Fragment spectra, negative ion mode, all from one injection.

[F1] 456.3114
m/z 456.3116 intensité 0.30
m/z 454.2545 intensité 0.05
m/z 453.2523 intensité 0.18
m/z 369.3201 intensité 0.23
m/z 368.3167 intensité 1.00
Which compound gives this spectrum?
Tentative formulas, best first: C28H42NO4-, score 0.25.

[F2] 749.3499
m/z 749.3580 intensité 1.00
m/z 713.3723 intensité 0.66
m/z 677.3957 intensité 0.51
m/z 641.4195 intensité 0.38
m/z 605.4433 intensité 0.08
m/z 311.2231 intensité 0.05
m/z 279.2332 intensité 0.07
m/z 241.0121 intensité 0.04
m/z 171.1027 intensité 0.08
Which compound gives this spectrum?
Precursor loses HCl to 713.3723. Low-mass fragments fit 171.1027 C9H15O3-.

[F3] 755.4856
m/z 755.4967 intensité 0.60
m/z 737.4781 intensité 0.21 C41H70O9P- loss of H2O
m/z 475.2470 intensité 0.05 C23H40O8P-
m/z 279.2332 intensité 1.00 C18H31O2-
m/z 269.2489 intensité 0.07 C17H33O2-
m/z 241.0122 intensité 0.11 C6H10O8P-
m/z 187.0978 intensité 0.21 C9H15O4-
m/z 152.9960 intensité 0.07 C3H6O5P-
m/z 138.9803 intensité 0.06 C2H4O5P-
m/z 125.0973 intensité 0.19 C8H13O-
m/z 78.9589 intensité 0.18 O3P-
Annotation?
Tentative composition C41H72O10P-.

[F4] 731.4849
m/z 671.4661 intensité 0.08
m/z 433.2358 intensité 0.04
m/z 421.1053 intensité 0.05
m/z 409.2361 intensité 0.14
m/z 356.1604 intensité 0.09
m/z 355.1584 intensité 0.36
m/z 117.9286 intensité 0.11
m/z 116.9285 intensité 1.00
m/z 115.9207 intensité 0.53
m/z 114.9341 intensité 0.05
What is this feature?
The ion is C39H72O10P-. This scan alone may not settle the call. Much of the strong signal is not assigned to this ion.

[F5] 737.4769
m/z 737.4792 intensité 1.00 C41H70O9P- precursor
m/z 279.2332 intensité 0.69 C18H31O2-
Identity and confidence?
Likely the lipid PA 38:5;O (C41H71O9P, [M-H]-).

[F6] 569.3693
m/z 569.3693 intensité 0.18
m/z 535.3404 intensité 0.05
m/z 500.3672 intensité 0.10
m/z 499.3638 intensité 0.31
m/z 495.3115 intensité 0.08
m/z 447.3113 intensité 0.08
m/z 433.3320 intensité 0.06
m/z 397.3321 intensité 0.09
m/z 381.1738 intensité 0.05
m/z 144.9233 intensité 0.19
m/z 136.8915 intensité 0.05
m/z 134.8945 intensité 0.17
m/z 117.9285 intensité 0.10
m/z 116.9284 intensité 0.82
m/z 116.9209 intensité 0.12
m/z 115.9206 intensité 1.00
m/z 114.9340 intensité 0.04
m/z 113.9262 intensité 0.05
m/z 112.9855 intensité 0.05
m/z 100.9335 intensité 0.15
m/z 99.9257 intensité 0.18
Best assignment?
The ion is C31H53O9-. This scan alone may not settle the call. Much of the strong signal is not assigned to this ion.

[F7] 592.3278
m/z 592.3280 intensité 0.82 C35H46NO7- precursor
m/z 455.2808 intensité 0.14 C28H39O5- loss of C7H7NO2
m/z 429.3012 intensité 0.22 C27H41O4- loss of C8H5NO3
m/z 411.2906 intensité 0.27 C27H39O3- loss of C8H7NO4
m/z 162.0197 intensité 1.00
m/z 136.0404 intensité 0.70 C7H6NO2-
m/z 118.0299 intensité 0.60 C7H4NO-
m/z 92.0505 intensité 0.71 C6H6N-
What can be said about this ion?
Tentative composition C35H46NO7-.

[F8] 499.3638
m/z 499.3639 intensité 1.00 C28H51O7- precursor
m/z 434.3352 intensité 0.07
m/z 433.3320 intensité 0.24 C27H45O4- loss of CH6O3
m/z 398.3355 intensité 0.17
m/z 397.3321 intensité 0.69 C24H45O4- loss of C4H6O3
Which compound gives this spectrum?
Tentative composition C28H51O7-.

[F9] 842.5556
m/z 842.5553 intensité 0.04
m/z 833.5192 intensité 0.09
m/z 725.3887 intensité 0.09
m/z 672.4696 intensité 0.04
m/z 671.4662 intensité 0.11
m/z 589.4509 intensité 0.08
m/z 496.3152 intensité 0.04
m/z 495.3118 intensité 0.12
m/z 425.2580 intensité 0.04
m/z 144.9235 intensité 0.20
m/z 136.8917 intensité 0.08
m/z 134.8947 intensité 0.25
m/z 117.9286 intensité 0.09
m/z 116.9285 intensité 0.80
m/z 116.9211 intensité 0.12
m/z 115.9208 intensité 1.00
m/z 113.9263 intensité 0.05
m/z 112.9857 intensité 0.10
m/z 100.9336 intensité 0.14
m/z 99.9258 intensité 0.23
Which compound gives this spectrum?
Tentative composition C45H81NO11P-. Much of the strong signal is not assigned to this ion.

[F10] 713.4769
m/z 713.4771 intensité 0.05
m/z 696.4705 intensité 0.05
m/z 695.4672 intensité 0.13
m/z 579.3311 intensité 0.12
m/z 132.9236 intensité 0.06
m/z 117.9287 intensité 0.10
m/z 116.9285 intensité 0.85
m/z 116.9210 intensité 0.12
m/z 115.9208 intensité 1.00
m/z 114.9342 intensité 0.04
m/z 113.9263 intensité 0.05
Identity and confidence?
Tentative composition C39H70O9P-. This scan alone may not settle the call. Much of the strong signal is not assigned to this ion.

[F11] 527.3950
m/z 527.3956 intensité 0.37 C30H55O7- precursor
m/z 283.2644 intensité 0.53 C18H35O2-
m/z 261.1345 intensité 0.26 C12H21O6-
m/z 243.1238 intensité 0.20 C12H19O5-
m/z 187.0976 intensité 0.27 C9H15O4-
m/z 125.0972 intensité 1.00 C8H13O-
m/z 123.0815 intensité 0.10 C8H11O-
m/z 116.9285 intensité 0.59
m/z 115.9207 intensité 0.82
m/z 99.9258 intensité 0.49
m/z 97.0658 intensité 0.15 C6H9O-
m/z 96.9601 intensité 0.10
m/z 57.0341 intensité 0.06 C3H5O-
What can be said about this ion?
Tentative composition C30H55O7-.

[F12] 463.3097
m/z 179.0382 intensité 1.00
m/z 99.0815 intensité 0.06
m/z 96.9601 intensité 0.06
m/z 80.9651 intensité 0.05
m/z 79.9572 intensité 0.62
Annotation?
Low-mass fragments fit 99.0815 C6H11O-. Tentative formulas, best first: C24H47O6S-, score 0.30.

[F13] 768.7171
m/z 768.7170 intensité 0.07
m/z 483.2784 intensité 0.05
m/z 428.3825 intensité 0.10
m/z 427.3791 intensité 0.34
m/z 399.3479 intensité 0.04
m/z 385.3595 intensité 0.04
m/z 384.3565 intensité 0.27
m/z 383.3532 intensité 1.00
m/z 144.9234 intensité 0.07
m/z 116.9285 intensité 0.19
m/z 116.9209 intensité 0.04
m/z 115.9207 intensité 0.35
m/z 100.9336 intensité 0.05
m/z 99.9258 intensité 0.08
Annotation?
The ion is C48H95O6-. What was isolated is the M+1 isotope of that ion.

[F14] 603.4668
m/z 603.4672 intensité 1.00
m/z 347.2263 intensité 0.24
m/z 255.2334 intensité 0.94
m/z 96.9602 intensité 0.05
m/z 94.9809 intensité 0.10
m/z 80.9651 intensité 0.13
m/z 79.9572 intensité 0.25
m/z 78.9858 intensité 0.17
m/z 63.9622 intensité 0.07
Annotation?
Tentative formulas, best first: C34H67O6S-, score 0.11.

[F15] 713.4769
m/z 713.4771 intensité 0.65 C39H70O9P- precursor
m/z 279.2330 intensité 1.00 C18H31O2-
m/z 255.2331 intensité 0.41 C16H31O2-
m/z 78.9590 intensité 0.36 O3P-
What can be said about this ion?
Ion C39H70O9P-, likely [M-H]- of C39H71O9P; structure open. Likely class: Glycerophospholipids.

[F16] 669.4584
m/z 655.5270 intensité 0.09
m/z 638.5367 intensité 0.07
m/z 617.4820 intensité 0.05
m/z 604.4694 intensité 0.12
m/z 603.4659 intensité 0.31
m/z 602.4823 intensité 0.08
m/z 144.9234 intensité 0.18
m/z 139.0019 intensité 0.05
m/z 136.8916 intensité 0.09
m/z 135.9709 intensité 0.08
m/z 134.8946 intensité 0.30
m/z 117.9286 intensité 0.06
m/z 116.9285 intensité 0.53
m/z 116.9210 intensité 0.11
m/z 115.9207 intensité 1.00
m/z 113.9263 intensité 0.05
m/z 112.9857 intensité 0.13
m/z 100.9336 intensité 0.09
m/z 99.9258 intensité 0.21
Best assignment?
Tentative composition C37H65O10-. This scan alone may not settle the call. Much of the strong signal is not assigned to this ion.

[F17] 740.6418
m/z 694.6367 intensité 1.00 C43H84NO5- loss of CH2O2
m/z 349.3481 intensité 0.23 C24H45O-
m/z 255.2333 intensité 0.08 C16H31O2-
What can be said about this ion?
The ion is C44H86NO7-.

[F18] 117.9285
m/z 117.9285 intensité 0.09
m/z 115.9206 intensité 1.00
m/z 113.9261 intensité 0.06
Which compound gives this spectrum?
Likely inorganic or metal-containing ion.

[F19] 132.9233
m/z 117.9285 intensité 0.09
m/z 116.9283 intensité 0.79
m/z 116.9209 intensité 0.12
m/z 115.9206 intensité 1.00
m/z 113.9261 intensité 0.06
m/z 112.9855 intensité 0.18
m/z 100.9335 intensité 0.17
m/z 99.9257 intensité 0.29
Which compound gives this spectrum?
Likely inorganic or metal-containing ion.

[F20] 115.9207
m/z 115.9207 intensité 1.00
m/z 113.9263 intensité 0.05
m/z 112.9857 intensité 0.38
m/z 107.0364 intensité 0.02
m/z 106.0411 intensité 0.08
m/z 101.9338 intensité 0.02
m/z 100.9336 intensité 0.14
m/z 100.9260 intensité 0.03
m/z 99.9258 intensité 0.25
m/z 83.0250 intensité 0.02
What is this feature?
Likely inorganic or metal-containing ion.

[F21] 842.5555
m/z 782.5358 intensité 1.00 C43H77NO9P- loss of C2H4O2
m/z 295.2278 intensité 0.47 C18H31O3-
m/z 279.2332 intensité 0.71 C18H31O2-
m/z 78.9589 intensité 0.83 O3P-
What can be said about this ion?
Likely the lipid PC 36:4;O (C44H80NO9P, [M+HCOO]-).
